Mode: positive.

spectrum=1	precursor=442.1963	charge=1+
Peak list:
164.082 | 100 "C8H10N3O+"
398.206 | 18 "C22H28N3O4+ loss of CO2"
110.071 | 17 "C5H8N3+"
95.060 | 7 "C5H7N2+"
165.085 | 6
136.087 | 5 "C7H10N3+"
192.077 | 3
380.196 | 3
399.209 | 3
442.197 | 2 "C23H28N3O6+ (precursor)"
81.045 | 2
122.071 | 2
END
C23H28N3O6+; most likely C23H27N3O6 as [M+H]+. No structure assigned. Confidence 0.86. RT = 2.8 min

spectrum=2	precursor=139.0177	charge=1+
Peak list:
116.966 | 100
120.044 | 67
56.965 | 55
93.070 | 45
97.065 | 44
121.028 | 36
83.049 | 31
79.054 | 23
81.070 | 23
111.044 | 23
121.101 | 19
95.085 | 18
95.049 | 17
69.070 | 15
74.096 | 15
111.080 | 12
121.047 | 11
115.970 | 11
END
Unassigned. RT = 3.0 min

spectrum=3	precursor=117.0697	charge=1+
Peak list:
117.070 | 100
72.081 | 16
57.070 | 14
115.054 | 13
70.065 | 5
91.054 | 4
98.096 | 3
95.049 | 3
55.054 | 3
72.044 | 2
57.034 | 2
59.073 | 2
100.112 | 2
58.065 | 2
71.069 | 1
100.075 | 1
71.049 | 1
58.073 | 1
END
By mass alone: 115.054 C9H7+, 91.054 C7H7+, 55.054 C4H7+. Often a marker: 91.054 (benzyl or tropylium); isomers are possible. RT = 2.7 min

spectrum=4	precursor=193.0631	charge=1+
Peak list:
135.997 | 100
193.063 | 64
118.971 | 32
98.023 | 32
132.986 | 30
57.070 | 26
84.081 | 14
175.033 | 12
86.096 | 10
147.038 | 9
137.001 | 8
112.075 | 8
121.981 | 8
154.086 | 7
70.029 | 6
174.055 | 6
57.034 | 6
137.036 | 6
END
By mass alone: 112.075 C6H10NO+, 86.096 C5H12N+, 84.081 C5H10N+, 70.029 C3H4NO+, 57.070 C4H9+, 57.034 C3H5O+. RT = 3.0 min

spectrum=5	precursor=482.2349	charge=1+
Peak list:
84.081 | 100 "C5H10N+"
298.201 | 87 "C16H28NO4+"
328.211 | 63 "C17H30NO5+"
166.159 | 52 "C11H20N+"
123.117 | 33 "C9H15+"
299.204 | 9
441.086 | 8
329.214 | 8
442.071 | 6
110.096 | 6 "C7H12N+"
85.084 | 4
167.162 | 3
81.070 | 3
145.049 | 3
242.138 | 2
END
C22H37NNaO9+; most likely C22H37NO9 as [M+Na]+. No structure assigned. This ion alone may not settle the call. Confidence 0.81. RT = 3.0 min

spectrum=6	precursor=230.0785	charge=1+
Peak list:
230.078 | 100 "C11H13NNaO3+ (precursor)"
109.101 | 16 "C8H13+"
159.091 | 12
67.054 | 10 "C5H7+"
187.087 | 9
169.097 | 8
193.123 | 8
195.101 | 8
120.081 | 7 "C8H10N+"
86.096 | 7
190.031 | 7
133.101 | 7 "C10H13+ loss of CNNaO3"
201.104 | 7
70.065 | 7 "C4H8N+"
83.085 | 6 "C6H11+"
213.112 | 6
177.091 | 6 "C11H13O2+ loss of NNaO"
170.081 | 6 "C8H12NO3+ loss of C3HNa"
END
C11H13NNaO3+; most likely C11H13NO3 as [M+Na]+. No structure assigned. This ion alone may not settle the call. Confidence 0.72. RT = 2.9 min

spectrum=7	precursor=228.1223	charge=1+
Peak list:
210.112 | 100 "C11H16NO3+ loss of H2O"
168.101 | 33 "C9H14NO2+ loss of C2H4O2"
228.122 | 24 "C11H18NO4+ (precursor)"
165.088 | 22
86.098 | 16
69.071 | 13
151.073 | 11
125.023 | 10 "C6H5O3+"
142.050 | 9 "C6H8NO3+ loss of C5H10O"
99.045 | 9
112.076 | 8 "C6H10NO+"
191.106 | 8
143.106 | 8 "C8H15O2+ loss of C3H3NO2"
84.082 | 7
192.101 | 7 "C11H14NO2+ loss of 2 H2O"
167.106 | 7 "C10H15O2+ loss of CH3NO2"
149.097 | 7 "C10H13O+ loss of CH5NO3"
163.940 | 6
END
C11H18NO4+; most likely C11H17NO4 as [M+H]+. No structure assigned. Confidence 0.79. RT = 2.9 min

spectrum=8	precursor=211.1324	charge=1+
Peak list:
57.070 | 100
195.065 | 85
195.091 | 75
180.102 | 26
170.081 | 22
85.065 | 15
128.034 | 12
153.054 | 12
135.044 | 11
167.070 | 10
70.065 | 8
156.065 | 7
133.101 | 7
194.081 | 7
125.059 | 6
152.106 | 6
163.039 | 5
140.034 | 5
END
C12H19O3+; most likely C12H18O3 as [M+H]+. No structure assigned. Some main peaks are unassigned, so the spectrum may be mixed. RT = 2.9 min

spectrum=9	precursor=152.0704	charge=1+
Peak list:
110.060 | 100 "C6H8NO+ loss of C2H2O"
111.044 | 27 "C6H7O2+ loss of C2H3N"
88.023 | 27
152.070 | 25 "C8H10NO2+ (precursor)"
125.060 | 22 "C7H9O2+ loss of HCN"
107.085 | 15
135.080 | 13
111.080 | 11
93.070 | 9 "C7H9+ loss of CHNO2"
83.049 | 9 "C5H7O+ loss of C3H3NO"
97.028 | 9 "C5H5O2+ loss of C3H5N"
79.054 | 9 "C6H7+ loss of C2H3NO2"
97.065 | 9 "C6H9O+ loss of C2HNO"
111.968 | 8
88.004 | 8
67.054 | 8 "C5H7+ loss of C3H3NO2"
125.096 | 7
97.009 | 6
END
C8H10NO2+; most likely C8H9NO2 as [M+H]+. No structure assigned. Confidence 0.87. RT = 2.8 min.
Possible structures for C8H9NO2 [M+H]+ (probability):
  Acetaminophen, CC(=O)Nc1ccc(O)cc1 (0.26)
  N-[(E)-2-(furan-3-yl)ethenyl]acetamide, CC(=O)NC=Cc1ccoc1 (0.07)
  3-Acetamidophenol, CC(=O)Nc1cccc(O)c1 (0.06)
  not listed (0.61)

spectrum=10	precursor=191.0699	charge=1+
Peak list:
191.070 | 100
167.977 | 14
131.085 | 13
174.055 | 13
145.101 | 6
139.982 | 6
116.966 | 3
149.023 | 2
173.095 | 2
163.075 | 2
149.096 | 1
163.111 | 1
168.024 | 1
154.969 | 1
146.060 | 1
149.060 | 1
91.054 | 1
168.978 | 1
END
Best ion formula, uncertain: C11H11O3+. A better scan would help confirm this. RT = 2.7 min

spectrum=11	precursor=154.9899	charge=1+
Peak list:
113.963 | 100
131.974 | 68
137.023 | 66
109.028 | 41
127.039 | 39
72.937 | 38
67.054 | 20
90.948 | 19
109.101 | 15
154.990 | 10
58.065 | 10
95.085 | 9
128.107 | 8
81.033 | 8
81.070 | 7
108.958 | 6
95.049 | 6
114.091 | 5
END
Likely iron adduct ion: FeC4H7N2O+. Confidence 0.93. RT = 2.8 min

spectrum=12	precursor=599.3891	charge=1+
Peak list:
216.123 | 100 "C10H18NO4+"
599.389 | 78 "C31H55N2O9+ (precursor)"
184.169 | 66 "C11H22NO+"
102.091 | 62 "C5H12NO+"
298.201 | 42 "C16H28NO4+"
84.081 | 40 "C5H10N+"
123.117 | 34 "C9H15+"
202.107 | 17 "C9H16NO4+"
159.065 | 15 "C7H11O4+"
166.159 | 12 "C11H20N+"
385.269 | 11 "C20H37N2O5+"
285.180 | 11 "C14H25N2O4+"
499.300 | 10 "C25H43N2O8+"
302.196 | 9 "C15H28NO5+"
81.070 | 8 "C6H9+"
242.138 | 6 "C12H20NO4+"
128.107 | 6 "C7H14NO+"
115.039 | 6 "C5H7O3+"
END
Best ion formula, uncertain: C31H55N2O9+. Confidence 0.67. RT = 2.8 min

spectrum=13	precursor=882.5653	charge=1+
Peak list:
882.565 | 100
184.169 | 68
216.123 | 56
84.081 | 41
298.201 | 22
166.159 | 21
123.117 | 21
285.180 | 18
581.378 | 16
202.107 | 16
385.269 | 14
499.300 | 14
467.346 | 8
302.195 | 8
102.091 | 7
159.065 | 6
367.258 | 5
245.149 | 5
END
By mass alone: 166.159 C11H20N+, 159.065 C7H11O4+, 123.117 C9H15+, 102.091 C5H12NO+, 84.081 C5H10N+. Often a marker: 84.081 (lysine or pipecolate immonium); isomers are possible. RT = 3.0 min

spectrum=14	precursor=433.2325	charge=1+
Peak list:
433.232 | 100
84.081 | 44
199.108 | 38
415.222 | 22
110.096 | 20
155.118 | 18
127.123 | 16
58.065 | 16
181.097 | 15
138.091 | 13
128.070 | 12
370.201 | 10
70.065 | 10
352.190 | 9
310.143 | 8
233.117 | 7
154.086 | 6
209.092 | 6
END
Precursor loses H2O to 415.222. Formula candidates: C23H33N2O6+ (score 0.94, explains 96%). Top candidate: [M+H]+ of C23H32N2O6. If C23H33N2O6+: fragment formulas: 415.222 C23H31N2O5+, 370.201 C22H28NO4+, 352.190 C22H26NO3+, 233.117 C14H17O3+, 209.092 C10H13N2O3+, 199.108 C9H15N2O3+, 181.097 C9H13N2O2+, 155.118 C8H15N2O+, 154.086 C8H12NO2+, 138.091 C8H12NO+, 128.070 C6H10NO2+, 127.123 C7H15N2+, 110.096 C7H12N+, 84.081 C5H10N+, 70.065 C4H8N+, 58.065 C3H8N+. RT = 3.0 min

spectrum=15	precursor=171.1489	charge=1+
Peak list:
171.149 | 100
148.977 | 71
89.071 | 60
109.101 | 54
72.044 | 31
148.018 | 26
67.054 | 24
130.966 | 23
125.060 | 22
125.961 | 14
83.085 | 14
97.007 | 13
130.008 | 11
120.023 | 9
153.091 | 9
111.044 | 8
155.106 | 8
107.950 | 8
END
Best ion formula, uncertain: C9H19N2O+. RT = 2.9 min

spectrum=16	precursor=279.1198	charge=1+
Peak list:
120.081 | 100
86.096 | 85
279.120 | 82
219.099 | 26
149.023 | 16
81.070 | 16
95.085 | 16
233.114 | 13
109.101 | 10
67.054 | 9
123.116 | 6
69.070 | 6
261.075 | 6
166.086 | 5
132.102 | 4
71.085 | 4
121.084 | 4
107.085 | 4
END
Precursor loses CH2O2 to 233.114, C2H4O2 to 219.099. By mass alone: 123.116 C9H15+, 120.081 C8H10N+, 109.101 C8H13+, 95.085 C7H11+, 86.096 C5H12N+, 81.070 C6H9+, 69.070 C5H9+, 67.054 C5H7+. Often a marker: 120.081 (phenylalanine immonium), 86.096 (leucine or isoleucine immonium); isomers are possible. RT = 2.7 min

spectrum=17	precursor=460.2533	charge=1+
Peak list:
216.123 | 100 "C10H18NO4+"
460.253 | 52 "C22H38NO9+ (precursor)"
246.133 | 41 "C11H20NO5+"
123.117 | 32 "C9H15+"
159.065 | 19 "C7H11O4+"
81.070 | 9 "C6H9+"
84.081 | 8 "C5H10N+"
102.091 | 8 "C5H12NO+"
189.075 | 7 "C8H13O5+"
145.049 | 7 "C6H9O4+"
115.039 | 6 "C5H7O3+"
217.126 | 6
99.044 | 5 "C5H7O2+"
176.091 | 4 "C7H14NO4+"
101.023 | 4 "C4H5O3+"
242.138 | 4
89.060 | 3
247.136 | 3
END
Best ion formula, uncertain: C22H38NO9+. Confidence 0.87. RT = 3.0 min

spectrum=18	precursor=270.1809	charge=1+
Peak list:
115.086 | 100 "C5H11N2O+"
128.107 | 18 "C7H14NO+"
86.096 | 14 "C5H12N+"
70.065 | 11 "C4H8N+"
208.096 | 7
180.102 | 5 "C10H14NO2+ loss of C3H10N2O"
114.091 | 4 "C6H12NO+"
156.101 | 4
252.170 | 3
62.982 | 3
95.085 | 2
END
C13H24N3O3+; most likely C13H23N3O3 as [M+H]+. No structure assigned. Class: Carboxylic acids and derivatives. Confidence 0.76. RT = 2.7 min

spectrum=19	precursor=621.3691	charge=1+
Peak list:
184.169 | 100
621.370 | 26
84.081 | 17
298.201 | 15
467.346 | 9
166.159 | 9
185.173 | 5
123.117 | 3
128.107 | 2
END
By mass alone: 166.159 C11H20N+, 84.081 C5H10N+. Often a marker: 84.081 (lysine or pipecolate immonium); isomers are possible. Formula candidates: C28H53N4O11+ (score 0.18, explains 90%). RT = 2.8 min

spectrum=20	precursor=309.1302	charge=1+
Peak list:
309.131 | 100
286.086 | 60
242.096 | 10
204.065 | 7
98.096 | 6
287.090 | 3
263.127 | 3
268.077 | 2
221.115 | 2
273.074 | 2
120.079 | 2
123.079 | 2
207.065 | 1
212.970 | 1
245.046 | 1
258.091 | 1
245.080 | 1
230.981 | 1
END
Best ion formula, uncertain: C14H22NaO6+. This ion alone may not settle the call. RT = 2.7 min

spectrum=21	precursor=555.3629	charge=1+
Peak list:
555.364 | 100 "C29H51N2O8+ (precursor)"
298.201 | 75 "C16H28NO4+"
84.081 | 67 "C5H10N+"
58.065 | 56 "C3H8N+"
216.123 | 53 "C10H18NO4+"
123.117 | 35 "C9H15+"
140.143 | 33 "C9H18N+"
166.159 | 28 "C11H20N+"
423.321 | 26 "C24H43N2O4+"
159.065 | 12 "C7H11O4+"
341.242 | 8
202.107 | 7 "C9H16NO4+"
242.139 | 6 "C12H20NO4+"
81.070 | 6 "C6H9+"
299.205 | 5
115.039 | 5 "C5H7O3+"
110.096 | 4 "C7H12N+"
258.170 | 4 "C13H24NO4+"
END
C29H51N2O8+; most likely C29H50N2O8 as [M+H]+. No structure assigned. Confidence 0.90. RT = 3.0 min

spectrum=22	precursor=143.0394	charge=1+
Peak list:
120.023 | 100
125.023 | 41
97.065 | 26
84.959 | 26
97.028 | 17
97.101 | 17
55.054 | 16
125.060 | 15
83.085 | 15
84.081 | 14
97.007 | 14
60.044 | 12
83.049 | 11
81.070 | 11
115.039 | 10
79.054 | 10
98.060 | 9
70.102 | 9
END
By mass alone: 98.060 C5H8NO+, 97.065 C6H9O+, 83.049 C5H7O+, 81.070 C6H9+, 79.054 C6H7+. RT = 2.8 min

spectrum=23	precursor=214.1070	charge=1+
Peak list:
172.096 | 100 "C8H14NO3+ loss of C2H2O"
195.091 | 35
214.107 | 28 "C10H16NO4+ (precursor)"
195.065 | 22
196.095 | 13
57.070 | 10 "C4H9+"
86.096 | 7 "C5H12N+"
85.065 | 6 "C5H9O+"
196.068 | 6
173.100 | 4
153.054 | 4
135.044 | 3
154.086 | 3
167.070 | 3
102.018 | 3
151.073 | 3
139.074 | 2
129.091 | 2
END
Best ion formula, uncertain: C10H16NO4+. Confidence 0.81. RT = 2.9 min

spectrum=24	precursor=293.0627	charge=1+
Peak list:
233.042 | 100 "C10H10NaO5+ loss of C2H4O2"
257.080 | 89
211.060 | 88 "C10H11O5+ loss of C2H3NaO2"
189.052 | 84 "C9H10NaO3+"
165.054 | 80 "C9H9O3+"
275.091 | 31
293.062 | 28 "C12H14NaO7+ (precursor)"
229.086 | 20
171.125 | 13
261.039 | 11
258.083 | 7
239.069 | 6
201.091 | 6
234.044 | 5
81.070 | 5 "C6H9+"
123.116 | 5
219.064 | 5 "C12H11O4+ loss of H3NaO3"
228.913 | 5
END
Best ion formula, uncertain: C12H14NaO7+. Confidence 0.63. RT = 2.8 min

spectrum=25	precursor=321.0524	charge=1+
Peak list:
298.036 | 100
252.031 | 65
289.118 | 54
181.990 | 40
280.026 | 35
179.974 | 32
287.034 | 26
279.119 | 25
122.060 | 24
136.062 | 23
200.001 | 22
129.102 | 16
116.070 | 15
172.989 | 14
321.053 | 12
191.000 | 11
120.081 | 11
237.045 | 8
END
Likely iron adduct ion: FeC13H17N2O4+. Confidence 0.72. RT = 2.8 min

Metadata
Organism or sample type: Alternaria
Mass spectrometer: Q Exactive
Method: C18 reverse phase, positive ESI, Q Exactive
Extract: ethyl acetate
Material: fungal culture extract
Time: 3 weeks
Project: Chemical and Genetic Fungal Diversity
